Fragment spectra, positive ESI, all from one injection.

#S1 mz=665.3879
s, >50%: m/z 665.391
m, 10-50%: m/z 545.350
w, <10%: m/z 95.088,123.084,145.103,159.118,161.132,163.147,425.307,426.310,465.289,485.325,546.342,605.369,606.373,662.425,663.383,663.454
Ion formula probably C36H57O11+. Estimated probability 0.56. Elutes at 5.4 min.
Assigned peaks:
- 159.118 C12H15+
- 161.132 C12H17+
- 163.147 C12H19+
- 425.307 C28H41O3+
- 426.310 C28H42O3+•
- 485.325 C30H45O5+
- 545.350 C32H49O7+
- 546.342 C28H50O10+•
- 605.369 C34H53O9+ (loss of C2H4O2)
- 606.373 C34H54O9+•
- 665.391 C36H57O11+ (precursor)
Ranked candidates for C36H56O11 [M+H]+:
- CC(=O)OC1CC2C(=O)OCC3C(CCC4(C)C(C(C)C(OC(C)=O)C(OC(C)=O)C(C)C(C)(C)O)CCC34)C2(C)CC1OC(C)=O, p=5%
- CC(=O)OC1CC2C(=O)OCC3C(CCC4(C)C(C(C)C(OC(C)=O)C(OC(C)=O)C(C)C(C)C)CCC34O)C2(C)CC1OC(C)=O, p=5%
- not listed, p=90%

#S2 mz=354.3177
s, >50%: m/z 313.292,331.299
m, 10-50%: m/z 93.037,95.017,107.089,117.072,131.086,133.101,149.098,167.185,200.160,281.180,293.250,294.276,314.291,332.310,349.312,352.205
By mass alone: 133.101 C10H13+, 131.086 C10H11+. No formula scored well. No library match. Elutes at 5.2 min.

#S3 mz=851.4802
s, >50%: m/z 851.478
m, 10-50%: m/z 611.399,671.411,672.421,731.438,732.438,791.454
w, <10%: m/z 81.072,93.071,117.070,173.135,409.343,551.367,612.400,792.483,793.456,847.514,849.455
By mass alone: 117.070 C9H9+. No formula scored well. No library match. Elutes at 5.4 min.

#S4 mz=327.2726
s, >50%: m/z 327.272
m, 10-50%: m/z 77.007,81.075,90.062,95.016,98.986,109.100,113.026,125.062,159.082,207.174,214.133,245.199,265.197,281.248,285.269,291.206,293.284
Losses from the precursor: H2S to 293.284. No formula scored well. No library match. Elutes at 5.3 min.

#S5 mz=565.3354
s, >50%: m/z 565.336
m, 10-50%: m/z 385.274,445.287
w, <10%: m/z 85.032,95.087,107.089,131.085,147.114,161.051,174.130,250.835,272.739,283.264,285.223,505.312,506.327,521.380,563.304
Losses from the precursor: C2H4O2 to 505.312, C6H12O6 to 385.274. By mass alone: 131.085 C10H11+. No formula scored well. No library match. Elutes at 5.2 min.

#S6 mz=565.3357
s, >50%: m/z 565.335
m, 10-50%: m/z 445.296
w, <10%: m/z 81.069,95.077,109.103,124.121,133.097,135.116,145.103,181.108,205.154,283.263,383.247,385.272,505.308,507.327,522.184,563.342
Losses from the precursor: C6H12O6 to 385.272. By mass alone: 81.069 C6H9+. No formula scored well. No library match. Elutes at 5.2 min.

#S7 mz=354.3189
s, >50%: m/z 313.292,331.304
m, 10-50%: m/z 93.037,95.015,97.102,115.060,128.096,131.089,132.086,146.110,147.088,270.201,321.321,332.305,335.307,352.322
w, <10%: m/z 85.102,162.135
By mass alone: 97.102 C7H13+, 85.102 C6H13+. No formula scored well. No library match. Elutes at 5.3 min.

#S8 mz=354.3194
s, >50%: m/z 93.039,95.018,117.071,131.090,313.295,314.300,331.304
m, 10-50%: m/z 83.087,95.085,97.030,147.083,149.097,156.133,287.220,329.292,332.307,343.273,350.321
By mass alone: 149.097 C10H13O+, 117.071 C9H9+, 95.085 C7H11+. No formula scored well. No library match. Elutes at 5.3 min.

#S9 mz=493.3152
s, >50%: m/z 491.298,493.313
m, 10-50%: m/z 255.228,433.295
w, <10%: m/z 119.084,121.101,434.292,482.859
Losses from the precursor: C2H4O2 to 433.295. By mass alone: 121.101 C9H13+. No formula scored well. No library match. Elutes at 5.3 min.

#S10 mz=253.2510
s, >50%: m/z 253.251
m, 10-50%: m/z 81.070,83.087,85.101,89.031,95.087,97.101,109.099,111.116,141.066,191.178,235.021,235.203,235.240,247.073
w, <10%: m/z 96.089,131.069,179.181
Ion formula C17H33O+; adduct and structure open. A better scan would help confirm this. Elutes at 5.3 min.

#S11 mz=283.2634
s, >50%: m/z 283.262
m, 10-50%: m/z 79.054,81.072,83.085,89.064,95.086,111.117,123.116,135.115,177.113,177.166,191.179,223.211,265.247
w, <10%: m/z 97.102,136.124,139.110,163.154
Ion formula probably C18H35O2+. Elutes at 5.4 min.

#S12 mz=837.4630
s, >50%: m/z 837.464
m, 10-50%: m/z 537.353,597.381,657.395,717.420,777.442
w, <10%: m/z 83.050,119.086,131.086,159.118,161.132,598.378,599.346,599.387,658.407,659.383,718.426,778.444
Losses from the precursor: C2H4O2 to 777.442, C6H12O6 to 657.395. By mass alone: 161.132 C12H17+, 159.118 C12H15+, 131.086 C10H11+, 119.086 C9H11+. No formula scored well. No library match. Elutes at 5.2 min.

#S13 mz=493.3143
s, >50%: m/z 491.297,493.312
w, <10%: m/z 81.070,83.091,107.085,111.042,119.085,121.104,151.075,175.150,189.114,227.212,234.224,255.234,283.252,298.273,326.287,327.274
By mass alone: 107.085 C8H11+, 81.070 C6H9+. No formula scored well. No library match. Elutes at 5.3 min.

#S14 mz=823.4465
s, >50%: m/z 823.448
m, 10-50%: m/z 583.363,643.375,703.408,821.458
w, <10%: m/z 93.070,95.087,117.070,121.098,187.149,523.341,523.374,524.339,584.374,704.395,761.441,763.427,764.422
Losses from the precursor: C2H4O2 to 763.427. By mass alone: 117.070 C9H9+, 93.070 C7H9+. No formula scored well. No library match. Elutes at 5.2 min.

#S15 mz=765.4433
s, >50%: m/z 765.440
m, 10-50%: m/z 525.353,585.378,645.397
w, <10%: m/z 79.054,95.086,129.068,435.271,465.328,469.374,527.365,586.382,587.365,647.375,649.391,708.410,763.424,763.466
Ion formula probably C41H65O13+. Elutes at 5.4 min.

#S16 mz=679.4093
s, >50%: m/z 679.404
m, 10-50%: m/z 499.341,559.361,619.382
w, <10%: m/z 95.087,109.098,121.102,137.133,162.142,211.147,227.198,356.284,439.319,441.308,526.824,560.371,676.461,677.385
Ion formula probably C37H59O11+. A better scan would help confirm this. Elutes at 5.4 min.

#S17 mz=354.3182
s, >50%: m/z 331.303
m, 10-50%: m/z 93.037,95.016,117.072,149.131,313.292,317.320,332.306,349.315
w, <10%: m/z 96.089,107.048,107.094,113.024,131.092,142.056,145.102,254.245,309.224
By mass alone: 145.102 C11H13+, 113.024 C5H5O3+. No formula scored well. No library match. Elutes at 5.3 min.

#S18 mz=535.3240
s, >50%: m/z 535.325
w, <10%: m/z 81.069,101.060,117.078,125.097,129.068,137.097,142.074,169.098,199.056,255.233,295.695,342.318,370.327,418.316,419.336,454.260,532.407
By mass alone: 81.069 C6H9+. No formula scored well. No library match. Elutes at 5.3 min.

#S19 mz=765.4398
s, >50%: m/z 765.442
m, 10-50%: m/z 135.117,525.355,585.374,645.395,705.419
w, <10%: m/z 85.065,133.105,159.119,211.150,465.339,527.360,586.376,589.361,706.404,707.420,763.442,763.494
Ion formula probably C41H65O13+. A better scan would help confirm this. Elutes at 5.4 min.

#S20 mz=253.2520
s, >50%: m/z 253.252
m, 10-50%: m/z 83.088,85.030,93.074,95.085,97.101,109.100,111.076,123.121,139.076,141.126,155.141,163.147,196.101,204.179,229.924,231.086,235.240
Ion formula C17H33O+; adduct and structure open. Elutes at 5.3 min.

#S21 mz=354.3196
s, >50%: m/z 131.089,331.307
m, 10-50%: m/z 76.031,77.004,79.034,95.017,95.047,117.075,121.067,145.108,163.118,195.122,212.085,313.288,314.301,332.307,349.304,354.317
By mass alone: 145.108 C5H13N4O+. No formula scored well. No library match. Elutes at 5.2 min.

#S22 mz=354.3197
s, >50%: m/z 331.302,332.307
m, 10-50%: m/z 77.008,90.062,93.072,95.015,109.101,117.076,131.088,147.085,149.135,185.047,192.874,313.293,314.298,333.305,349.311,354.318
By mass alone: 109.101 C8H13+. No formula scored well. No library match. Elutes at 5.3 min.

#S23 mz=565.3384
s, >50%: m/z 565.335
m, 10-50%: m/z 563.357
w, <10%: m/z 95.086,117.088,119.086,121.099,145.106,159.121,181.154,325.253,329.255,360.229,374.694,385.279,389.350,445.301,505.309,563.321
By mass alone: 119.086 C9H11+, 95.086 C7H11+. No formula scored well. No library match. Elutes at 5.2 min.

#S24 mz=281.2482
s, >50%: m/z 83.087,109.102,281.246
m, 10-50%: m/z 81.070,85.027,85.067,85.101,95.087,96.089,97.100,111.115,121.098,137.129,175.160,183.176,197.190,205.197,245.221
Ion formula C18H33O2+; adduct and structure open. A better scan would help confirm this. Elutes at 5.2 min.

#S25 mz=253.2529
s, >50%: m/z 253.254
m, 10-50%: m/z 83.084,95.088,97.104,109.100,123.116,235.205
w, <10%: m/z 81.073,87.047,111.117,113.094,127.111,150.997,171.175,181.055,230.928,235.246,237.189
Ion formula C17H33O+; adduct and structure open. Elutes at 5.3 min.

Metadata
Mass spectrometer: maXis
Study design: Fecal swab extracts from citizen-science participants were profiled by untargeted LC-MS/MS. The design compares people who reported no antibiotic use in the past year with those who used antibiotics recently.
Run type: blank
Method: RP C18 LC-MS/MS positive, maXis qTOF
Title: AMG 500 antibiotics 09222016
